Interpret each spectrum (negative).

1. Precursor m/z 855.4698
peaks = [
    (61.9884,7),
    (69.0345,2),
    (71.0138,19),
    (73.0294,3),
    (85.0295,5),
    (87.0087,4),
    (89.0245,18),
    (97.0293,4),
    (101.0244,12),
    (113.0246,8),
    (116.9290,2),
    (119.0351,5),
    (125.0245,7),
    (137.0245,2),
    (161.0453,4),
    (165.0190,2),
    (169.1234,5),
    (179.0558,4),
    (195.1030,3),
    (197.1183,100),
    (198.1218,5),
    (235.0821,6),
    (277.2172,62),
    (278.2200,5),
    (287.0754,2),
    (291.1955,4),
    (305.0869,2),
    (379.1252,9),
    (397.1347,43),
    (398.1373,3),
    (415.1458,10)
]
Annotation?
Fragments with one fitting formula: 169.1234 C10H17O2-, 125.0245 C6H5O3-, 119.0351 C4H7O4-, 113.0246 C5H5O3-, 101.0244 C4H5O3-, 89.0245 C3H5O3-, 71.0138 C3H3O2-. Energy setting: 27.5.

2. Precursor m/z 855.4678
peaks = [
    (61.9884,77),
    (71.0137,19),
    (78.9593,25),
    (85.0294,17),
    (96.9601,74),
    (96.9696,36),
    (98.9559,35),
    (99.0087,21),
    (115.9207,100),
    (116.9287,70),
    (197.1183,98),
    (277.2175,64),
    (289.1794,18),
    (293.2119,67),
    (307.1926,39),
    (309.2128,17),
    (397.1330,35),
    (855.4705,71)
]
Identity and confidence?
Fragments with one fitting formula: 99.0087 C4H3O3-, 85.0294 C4H5O2-, 71.0137 C3H3O2-. Energy setting: 27.5.

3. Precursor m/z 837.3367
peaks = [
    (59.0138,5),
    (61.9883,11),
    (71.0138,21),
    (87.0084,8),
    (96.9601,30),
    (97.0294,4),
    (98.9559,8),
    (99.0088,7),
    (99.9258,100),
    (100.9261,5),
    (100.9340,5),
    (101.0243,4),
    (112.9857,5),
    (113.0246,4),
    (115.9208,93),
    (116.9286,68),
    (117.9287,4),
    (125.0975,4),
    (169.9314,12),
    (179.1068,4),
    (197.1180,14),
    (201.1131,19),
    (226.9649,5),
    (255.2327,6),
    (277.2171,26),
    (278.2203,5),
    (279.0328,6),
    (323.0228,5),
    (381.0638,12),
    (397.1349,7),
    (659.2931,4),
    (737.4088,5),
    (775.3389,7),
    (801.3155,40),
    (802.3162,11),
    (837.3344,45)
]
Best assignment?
Neutral losses: 2 H2O to 801.3155. Fragments with one fitting formula: 99.0088 C4H3O3-, 71.0138 C3H3O2-, 59.0138 C2H3O2-. Energy setting: 27.5.

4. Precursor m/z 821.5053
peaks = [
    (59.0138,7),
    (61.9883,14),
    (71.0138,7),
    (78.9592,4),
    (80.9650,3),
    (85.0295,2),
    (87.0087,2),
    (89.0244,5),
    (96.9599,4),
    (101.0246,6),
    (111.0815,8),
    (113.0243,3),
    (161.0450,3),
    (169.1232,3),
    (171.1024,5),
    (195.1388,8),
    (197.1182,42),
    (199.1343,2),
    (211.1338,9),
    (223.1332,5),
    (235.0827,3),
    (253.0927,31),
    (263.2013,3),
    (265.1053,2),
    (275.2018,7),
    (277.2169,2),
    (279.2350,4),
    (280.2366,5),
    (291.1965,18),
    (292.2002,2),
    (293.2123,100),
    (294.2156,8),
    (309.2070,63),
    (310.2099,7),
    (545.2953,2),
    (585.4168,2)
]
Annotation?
Fragments with one fitting formula: 111.0815 C7H11O-, 101.0246 C4H5O3-, 89.0244 C3H5O3-, 71.0138 C3H3O2-, 59.0138 C2H3O2-. Energy setting: 27.5.

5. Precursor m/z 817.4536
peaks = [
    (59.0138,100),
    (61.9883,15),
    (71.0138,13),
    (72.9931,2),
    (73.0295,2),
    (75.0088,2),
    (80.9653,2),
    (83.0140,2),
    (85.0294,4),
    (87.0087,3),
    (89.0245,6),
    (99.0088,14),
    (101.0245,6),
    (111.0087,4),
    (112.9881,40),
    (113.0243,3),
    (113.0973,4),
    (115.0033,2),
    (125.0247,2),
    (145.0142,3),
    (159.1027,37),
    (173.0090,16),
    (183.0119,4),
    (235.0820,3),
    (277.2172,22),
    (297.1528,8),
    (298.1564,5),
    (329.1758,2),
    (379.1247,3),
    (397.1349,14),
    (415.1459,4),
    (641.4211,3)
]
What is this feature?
Fragments with one fitting formula: 159.1027 C8H15O3-, 101.0245 C4H5O3-, 99.0088 C4H3O3-, 89.0245 C3H5O3-, 71.0138 C3H3O2-, 59.0138 C2H3O2-. Energy setting: 27.5.

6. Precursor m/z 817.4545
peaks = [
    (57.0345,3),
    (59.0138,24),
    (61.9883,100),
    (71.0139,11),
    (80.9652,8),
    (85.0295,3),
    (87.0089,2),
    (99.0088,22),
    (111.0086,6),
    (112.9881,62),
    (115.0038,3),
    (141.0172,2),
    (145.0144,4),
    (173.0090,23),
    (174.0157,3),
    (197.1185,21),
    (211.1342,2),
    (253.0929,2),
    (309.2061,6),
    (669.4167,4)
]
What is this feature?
Fragments with one fitting formula: 111.0086 C5H3O3-, 99.0088 C4H3O3-, 71.0139 C3H3O2-, 59.0138 C2H3O2-. Energy setting: 27.5.

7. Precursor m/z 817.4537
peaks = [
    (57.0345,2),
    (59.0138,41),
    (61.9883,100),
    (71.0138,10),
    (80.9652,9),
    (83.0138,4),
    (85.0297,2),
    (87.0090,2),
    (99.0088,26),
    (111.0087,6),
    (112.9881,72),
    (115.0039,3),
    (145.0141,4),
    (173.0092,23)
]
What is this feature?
Fragments with one fitting formula: 173.0092 C6H5O6-, 111.0087 C5H3O3-, 99.0088 C4H3O3-, 71.0138 C3H3O2-, 59.0138 C2H3O2-. Energy setting: 27.5.

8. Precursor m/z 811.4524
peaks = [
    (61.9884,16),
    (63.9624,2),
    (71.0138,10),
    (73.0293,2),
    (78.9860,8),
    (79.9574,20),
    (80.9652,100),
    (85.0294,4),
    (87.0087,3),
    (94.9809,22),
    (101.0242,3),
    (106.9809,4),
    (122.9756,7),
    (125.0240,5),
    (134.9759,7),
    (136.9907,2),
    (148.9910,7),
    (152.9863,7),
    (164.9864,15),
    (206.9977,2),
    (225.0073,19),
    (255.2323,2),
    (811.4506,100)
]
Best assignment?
Ion formula probably C39H71O15S-. Energy setting: 27.5.
Annotated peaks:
- 71.0138 C3H3O2-
- 78.9860 CH3O2S-
- 80.9652 HO3S-
- 85.0294 C4H5O2-
- 94.9809 CH3O3S-
- 122.9756 C2H3O4S-
- 125.0240 C6H5O3-
- 134.9759 C3H3O4S-
- 148.9910 C4H5O4S-
- 152.9863 C3H5O5S-
- 164.9864 C4H5O5S-
- 225.0073 C6H9O7S-
- 811.4506 C39H71O15S- precursor

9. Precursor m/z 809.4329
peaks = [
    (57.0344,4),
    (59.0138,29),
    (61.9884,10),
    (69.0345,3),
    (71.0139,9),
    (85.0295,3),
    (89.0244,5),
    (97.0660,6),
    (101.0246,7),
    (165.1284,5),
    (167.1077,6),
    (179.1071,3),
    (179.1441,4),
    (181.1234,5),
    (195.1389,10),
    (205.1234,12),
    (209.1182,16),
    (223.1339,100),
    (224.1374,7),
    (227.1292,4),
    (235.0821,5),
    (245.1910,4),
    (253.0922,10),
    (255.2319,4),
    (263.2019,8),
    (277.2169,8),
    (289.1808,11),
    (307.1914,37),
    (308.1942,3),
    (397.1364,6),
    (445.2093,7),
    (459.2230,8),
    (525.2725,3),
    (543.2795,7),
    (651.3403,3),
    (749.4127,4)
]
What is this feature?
Ion formula probably C42H65O15-. Energy setting: 27.5.
Annotated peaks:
- 59.0138 C2H3O2-
- 71.0139 C3H3O2-
- 89.0244 C3H5O3-
- 97.0660 C6H9O-
- 101.0246 C4H5O3-
- 165.1284 C11H17O-
- 167.1077 C10H15O2-
- 179.1441 C12H19O-
- 181.1234 C11H17O2-
- 195.1389 C12H19O2-
- 205.1234 C13H17O2-
- 209.1182 C12H17O3-
- 223.1339 C13H19O3-
- 235.0821 C9H15O7-
- 245.1910 C17H25O-
- 263.2019 C17H27O2-
- 277.2169 C18H29O2-
- 289.1808 C18H25O3-
- 307.1914 C18H27O4-
- 397.1364 C15H25O12-
- 445.2093 C21H33O10-
- 459.2230 C22H35O10-
- 749.4127 C40H61O13-

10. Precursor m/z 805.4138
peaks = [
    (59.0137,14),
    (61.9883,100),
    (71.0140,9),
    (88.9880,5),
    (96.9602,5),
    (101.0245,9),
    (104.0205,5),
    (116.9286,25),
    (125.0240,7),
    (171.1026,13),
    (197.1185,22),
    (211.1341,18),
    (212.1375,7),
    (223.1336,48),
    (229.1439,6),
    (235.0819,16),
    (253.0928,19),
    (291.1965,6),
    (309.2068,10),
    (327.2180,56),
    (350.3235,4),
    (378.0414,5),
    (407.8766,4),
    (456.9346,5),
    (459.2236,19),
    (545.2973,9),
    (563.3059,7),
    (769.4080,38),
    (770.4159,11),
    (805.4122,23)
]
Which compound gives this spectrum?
Fragments with one fitting formula: 171.1026 C9H15O3-, 101.0245 C4H5O3-, 71.0140 C3H3O2-, 59.0137 C2H3O2-. Energy setting: 27.5.

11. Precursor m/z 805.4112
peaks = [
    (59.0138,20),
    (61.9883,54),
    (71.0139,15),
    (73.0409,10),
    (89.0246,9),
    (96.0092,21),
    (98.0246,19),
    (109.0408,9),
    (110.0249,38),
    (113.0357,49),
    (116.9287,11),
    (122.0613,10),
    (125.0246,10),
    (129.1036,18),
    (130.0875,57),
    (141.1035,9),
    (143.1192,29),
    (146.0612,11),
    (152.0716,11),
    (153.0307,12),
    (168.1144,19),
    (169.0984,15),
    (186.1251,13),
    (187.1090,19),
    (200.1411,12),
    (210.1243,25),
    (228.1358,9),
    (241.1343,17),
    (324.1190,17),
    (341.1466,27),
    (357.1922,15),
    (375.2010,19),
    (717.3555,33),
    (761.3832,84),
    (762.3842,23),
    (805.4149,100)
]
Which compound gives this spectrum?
Fragments with one fitting formula: 169.0984 C8H13N2O2-, 168.1144 C8H14N3O-, 153.0307 C6H5N2O3-, 152.0716 C8H10NO2-, 143.1192 C7H15N2O-, 141.1035 C7H13N2O-, 130.0875 C6H12NO2-, 129.1036 C6H13N2O-, 125.0246 C6H5O3-, 122.0613 C7H8NO-, 113.0357 C4H5N2O2-, 110.0249 C5H4NO2-, 109.0408 C5H5N2O-, 98.0246 C4H4NO2-, 96.0092 C4H2NO2-, 89.0246 C3H5O3-, 73.0409 C2H5N2O-, 71.0139 C3H3O2-, 59.0138 C2H3O2-. Energy setting: 27.5.

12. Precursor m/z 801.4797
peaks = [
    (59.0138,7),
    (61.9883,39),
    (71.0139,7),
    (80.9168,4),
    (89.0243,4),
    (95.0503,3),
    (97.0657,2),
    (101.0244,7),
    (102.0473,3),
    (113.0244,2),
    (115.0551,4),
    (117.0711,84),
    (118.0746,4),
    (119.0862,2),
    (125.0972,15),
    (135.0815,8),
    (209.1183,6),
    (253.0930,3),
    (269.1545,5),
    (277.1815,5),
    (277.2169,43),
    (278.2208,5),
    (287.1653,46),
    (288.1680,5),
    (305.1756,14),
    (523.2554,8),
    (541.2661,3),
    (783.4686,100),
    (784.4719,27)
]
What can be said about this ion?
Neutral losses: H2O to 783.4686. Fragments with one fitting formula: 135.0815 C9H11O-, 125.0972 C8H13O-, 117.0711 C9H9-, 101.0244 C4H5O3-, 71.0139 C3H3O2-, 59.0138 C2H3O2-. Energy setting: 27.5.

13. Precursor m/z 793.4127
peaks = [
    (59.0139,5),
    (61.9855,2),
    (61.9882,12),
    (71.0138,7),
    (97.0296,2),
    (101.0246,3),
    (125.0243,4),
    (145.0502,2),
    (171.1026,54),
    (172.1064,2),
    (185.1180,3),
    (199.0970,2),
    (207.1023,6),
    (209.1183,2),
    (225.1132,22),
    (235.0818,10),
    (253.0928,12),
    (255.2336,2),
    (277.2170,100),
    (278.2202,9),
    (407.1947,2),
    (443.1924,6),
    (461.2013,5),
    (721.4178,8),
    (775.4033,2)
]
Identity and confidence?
Fragments with one fitting formula: 171.1026 C9H15O3-, 71.0138 C3H3O2-, 59.0139 C2H3O2-. Energy setting: 27.5.

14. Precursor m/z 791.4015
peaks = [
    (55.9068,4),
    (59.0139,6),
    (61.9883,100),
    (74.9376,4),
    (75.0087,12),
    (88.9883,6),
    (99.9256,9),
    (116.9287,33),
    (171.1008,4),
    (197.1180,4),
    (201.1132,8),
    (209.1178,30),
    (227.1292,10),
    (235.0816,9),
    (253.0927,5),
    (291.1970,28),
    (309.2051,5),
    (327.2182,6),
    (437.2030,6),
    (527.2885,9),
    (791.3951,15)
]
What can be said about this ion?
Fragments with one fitting formula: 75.0087 C2H3O3-, 59.0139 C2H3O2-. Energy setting: 27.5.

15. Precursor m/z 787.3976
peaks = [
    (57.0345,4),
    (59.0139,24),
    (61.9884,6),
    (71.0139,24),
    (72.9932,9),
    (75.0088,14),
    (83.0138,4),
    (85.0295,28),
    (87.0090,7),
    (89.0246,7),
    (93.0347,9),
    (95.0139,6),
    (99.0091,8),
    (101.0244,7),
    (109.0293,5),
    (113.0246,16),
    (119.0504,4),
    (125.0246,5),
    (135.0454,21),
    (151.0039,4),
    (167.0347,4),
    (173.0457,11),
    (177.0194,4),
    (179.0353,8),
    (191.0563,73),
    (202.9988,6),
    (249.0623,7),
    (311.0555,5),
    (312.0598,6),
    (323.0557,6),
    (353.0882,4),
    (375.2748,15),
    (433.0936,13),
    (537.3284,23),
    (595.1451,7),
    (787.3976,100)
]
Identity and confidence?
Fragments with one fitting formula: 173.0457 C7H9O5-, 125.0246 C6H5O3-, 113.0246 C5H5O3-, 109.0293 C6H5O2-, 101.0244 C4H5O3-, 99.0091 C4H3O3-, 95.0139 C5H3O2-, 93.0347 C6H5O-, 89.0246 C3H5O3-, 87.0090 C3H3O3-, 85.0295 C4H5O2-, 83.0138 C4H3O2-, 75.0088 C2H3O3-, 72.9932 C2HO3-, 71.0139 C3H3O2-, 59.0139 C2H3O2-, 57.0345 C3H5O-. Energy setting: 27.5.

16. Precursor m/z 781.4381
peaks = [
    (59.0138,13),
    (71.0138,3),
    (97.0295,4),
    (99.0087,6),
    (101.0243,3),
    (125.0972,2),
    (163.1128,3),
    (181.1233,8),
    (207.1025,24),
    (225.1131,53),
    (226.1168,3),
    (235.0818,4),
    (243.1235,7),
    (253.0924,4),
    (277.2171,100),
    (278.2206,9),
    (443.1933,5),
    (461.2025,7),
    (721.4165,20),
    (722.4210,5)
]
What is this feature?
Ion formula probably C41H65O14-. Energy setting: 27.5.
Annotated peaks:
- 59.0138 C2H3O2-
- 97.0295 C5H5O2-
- 99.0087 C4H3O3-
- 181.1233 C11H17O2-
- 207.1025 C12H15O3-
- 225.1131 C12H17O4-
- 243.1235 C12H19O5-
- 277.2171 C18H29O2-
- 443.1933 C21H31O10-
- 461.2025 C21H33O11-
- 721.4165 C39H61O12-

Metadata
Species named by the depositors: Tamarindus indica
Acquired on: Q Exactive
Project: Reference metabolome of Tamarindus indica, several tissues, redundant spectra removed
